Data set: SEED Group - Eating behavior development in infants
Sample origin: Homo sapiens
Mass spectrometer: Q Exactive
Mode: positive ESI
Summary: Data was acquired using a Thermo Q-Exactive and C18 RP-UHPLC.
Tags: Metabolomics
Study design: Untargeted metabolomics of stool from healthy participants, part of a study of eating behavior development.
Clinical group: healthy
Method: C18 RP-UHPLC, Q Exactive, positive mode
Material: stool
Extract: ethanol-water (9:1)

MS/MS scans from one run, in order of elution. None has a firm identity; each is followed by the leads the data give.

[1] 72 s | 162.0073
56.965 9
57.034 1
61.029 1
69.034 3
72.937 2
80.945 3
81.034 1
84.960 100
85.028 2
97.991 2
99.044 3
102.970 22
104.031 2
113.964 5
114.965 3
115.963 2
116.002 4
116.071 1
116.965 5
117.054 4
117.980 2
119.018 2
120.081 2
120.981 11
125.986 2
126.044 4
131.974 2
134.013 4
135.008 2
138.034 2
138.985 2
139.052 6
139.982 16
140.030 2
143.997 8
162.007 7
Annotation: Likely metal adduct ion.

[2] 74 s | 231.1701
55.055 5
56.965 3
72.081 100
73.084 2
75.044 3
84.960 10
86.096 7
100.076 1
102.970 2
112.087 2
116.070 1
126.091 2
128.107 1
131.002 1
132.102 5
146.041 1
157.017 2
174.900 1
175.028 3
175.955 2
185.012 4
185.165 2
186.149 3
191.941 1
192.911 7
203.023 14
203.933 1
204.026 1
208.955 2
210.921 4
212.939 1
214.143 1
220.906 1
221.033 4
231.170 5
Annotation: Likely formula C11H22N2O3 ([M+H]+, ion C11H23N2O3+). Class: Carboxylic acids and derivatives. A better scan would help confirm this.
Peaks:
- 55.055 C4H7+ (C7H16N2O3 lost)
- 72.081 C4H10N+ (C7H13NO3 lost)
- 86.096 C5H12N+ (C6H11NO3 lost)
- 132.102 C6H14NO2+ (C5H9NO lost)
- 231.170 C11H23N2O3+ (precursor)
Structure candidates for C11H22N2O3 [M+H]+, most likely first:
- Valylleucine, CC(C)CC(NC(=O)C(N)C(C)C)C(=O)O (18%)
- ValylIsoleucine, CCC(C)C(NC(=O)C(N)C(C)C)C(=O)O (6%)
- something else (76%)

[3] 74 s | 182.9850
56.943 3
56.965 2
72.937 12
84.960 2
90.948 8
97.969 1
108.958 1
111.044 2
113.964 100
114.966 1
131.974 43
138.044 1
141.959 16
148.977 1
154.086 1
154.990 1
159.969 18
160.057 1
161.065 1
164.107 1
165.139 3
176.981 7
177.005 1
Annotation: Likely inorganic or metal-containing ion.

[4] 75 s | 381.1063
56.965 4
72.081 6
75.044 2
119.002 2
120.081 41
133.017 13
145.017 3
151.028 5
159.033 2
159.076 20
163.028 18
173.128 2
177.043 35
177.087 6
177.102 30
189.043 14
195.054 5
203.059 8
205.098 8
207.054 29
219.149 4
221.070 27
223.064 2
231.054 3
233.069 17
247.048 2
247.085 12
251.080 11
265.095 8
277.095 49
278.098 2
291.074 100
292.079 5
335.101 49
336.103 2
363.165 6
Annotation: Neutral losses: CH2O2 to 335.101. Small ions: 159.076 C6H11N2O3+, 120.081 C8H10N+, 72.081 C4H10N+. Commonly read as 120.081 (phenylalanine immonium), though other structures fit.

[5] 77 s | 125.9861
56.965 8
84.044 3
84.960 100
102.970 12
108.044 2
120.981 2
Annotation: Likely calcium adduct ion: CaC3H4NO2+.

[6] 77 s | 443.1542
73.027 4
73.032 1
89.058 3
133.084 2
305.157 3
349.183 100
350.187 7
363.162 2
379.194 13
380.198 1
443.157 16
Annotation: Ion formula probably C19H24N4NaO7+. This ion alone may not settle the call. Much of the strong signal is not assigned to this ion.

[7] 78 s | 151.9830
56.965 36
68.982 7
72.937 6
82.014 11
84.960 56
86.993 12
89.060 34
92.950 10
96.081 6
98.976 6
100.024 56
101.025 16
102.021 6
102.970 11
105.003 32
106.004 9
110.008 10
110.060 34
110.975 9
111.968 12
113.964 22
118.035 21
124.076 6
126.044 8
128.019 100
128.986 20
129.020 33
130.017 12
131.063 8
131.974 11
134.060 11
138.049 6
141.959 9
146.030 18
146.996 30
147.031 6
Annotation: Unknown.

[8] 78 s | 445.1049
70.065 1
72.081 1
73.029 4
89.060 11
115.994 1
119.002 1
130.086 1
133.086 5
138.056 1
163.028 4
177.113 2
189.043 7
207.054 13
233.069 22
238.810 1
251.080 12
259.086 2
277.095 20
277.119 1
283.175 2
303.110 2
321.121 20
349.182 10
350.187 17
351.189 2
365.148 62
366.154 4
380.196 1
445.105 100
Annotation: Neutral losses: SO3 to 365.148. Small ions: 89.060 C4H9O2+, 73.029 C3H5O2+. Commonly read as 89.060 (polyethylene glycol unit), though other structures fit.

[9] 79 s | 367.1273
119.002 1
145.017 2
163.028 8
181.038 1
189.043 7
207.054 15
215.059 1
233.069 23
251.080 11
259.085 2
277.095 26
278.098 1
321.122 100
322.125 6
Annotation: Neutral losses: CH2O2 to 321.122. Candidate ion formulas, none certain: C16H25NaO6P+ (91% of fragment height).

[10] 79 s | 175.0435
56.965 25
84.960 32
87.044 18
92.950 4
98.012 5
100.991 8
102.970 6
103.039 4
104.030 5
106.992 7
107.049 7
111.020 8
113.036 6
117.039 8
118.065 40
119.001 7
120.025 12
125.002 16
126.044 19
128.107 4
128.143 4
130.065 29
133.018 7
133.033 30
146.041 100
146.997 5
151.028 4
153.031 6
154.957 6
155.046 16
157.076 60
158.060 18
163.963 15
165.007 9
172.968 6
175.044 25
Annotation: Neutral losses: C2H2O to 133.033. Small ions: 130.065 C9H8N+, 87.044 C4H7O2+. Commonly read as 130.065 (indole methylene), though other structures fit.

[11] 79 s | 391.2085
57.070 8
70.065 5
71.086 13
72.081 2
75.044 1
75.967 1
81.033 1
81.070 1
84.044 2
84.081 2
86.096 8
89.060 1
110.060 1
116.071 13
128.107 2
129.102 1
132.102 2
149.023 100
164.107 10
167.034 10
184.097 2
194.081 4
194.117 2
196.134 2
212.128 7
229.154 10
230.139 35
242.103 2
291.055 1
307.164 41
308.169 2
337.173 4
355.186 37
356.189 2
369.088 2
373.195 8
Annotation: Likely formula C17H30N2O8 ([M+H]+, ion C17H31N2O8+). Class: Carboxylic acids and derivatives. A better scan would help confirm this.
Peaks:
- 57.070 C4H9+
- 70.065 C4H8N+
- 71.086 C5H11+
- 86.096 C5H12N+
- 116.071 C5H10NO2+
- 149.023 C8H5O3+
- 164.107 C10H14NO+
- 167.034 C8H7O4+
- 194.081 C10H12NO3+ (C7H19NO5 lost)
- 212.128 C11H18NO3+ (C6H13NO5 lost)
- 229.154 C11H21N2O3+ (C6H10O5 lost)
- 230.139 C11H20NO4+ (C6H11NO4 lost)
- 307.164 C16H23N2O4+ (CH8O4 lost)
- 355.186 C17H27N2O6+ (2 H2O lost)
Structure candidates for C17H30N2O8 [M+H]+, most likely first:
- CC(C)CC(NCC(=O)C(O)C(O)C(O)CO)C(=O)N1CCCC1C(=O)O (in silico) (13%)
- something else (87%)

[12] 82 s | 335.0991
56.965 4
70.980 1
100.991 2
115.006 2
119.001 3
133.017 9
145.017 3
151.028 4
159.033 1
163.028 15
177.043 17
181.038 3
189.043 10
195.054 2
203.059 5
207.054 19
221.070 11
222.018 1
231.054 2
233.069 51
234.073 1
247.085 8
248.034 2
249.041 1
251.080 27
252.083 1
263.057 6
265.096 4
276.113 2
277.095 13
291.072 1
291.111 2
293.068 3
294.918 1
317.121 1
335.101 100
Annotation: Likely metal adduct ion.

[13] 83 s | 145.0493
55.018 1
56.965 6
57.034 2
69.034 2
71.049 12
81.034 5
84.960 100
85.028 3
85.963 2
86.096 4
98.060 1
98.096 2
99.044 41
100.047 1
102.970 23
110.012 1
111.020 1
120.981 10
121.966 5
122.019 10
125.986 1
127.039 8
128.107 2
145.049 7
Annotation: Ion formula probably C6H9O4+. Much of the strong signal is not assigned to this ion.

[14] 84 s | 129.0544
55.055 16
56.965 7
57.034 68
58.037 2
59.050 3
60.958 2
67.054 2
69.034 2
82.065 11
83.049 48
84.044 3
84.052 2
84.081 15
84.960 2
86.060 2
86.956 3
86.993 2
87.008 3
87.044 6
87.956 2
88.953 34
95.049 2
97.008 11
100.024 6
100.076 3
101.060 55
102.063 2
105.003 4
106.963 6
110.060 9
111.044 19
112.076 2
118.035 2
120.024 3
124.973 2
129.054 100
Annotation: Neutral losses: H2O to 111.044, CO to 101.060, CH2O2 to 83.049, C2H2O3 to 55.055. Small ions: 111.044 C6H7O2+, 101.060 C5H9O2+, 87.044 C4H7O2+, 83.049 C5H7O+, 57.034 C3H5O+, 55.055 C4H7+.

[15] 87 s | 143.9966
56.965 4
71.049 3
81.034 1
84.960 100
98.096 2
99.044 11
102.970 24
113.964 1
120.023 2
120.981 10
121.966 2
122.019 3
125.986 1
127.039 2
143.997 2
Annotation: Likely inorganic or metal-containing ion. A better scan would help confirm this.
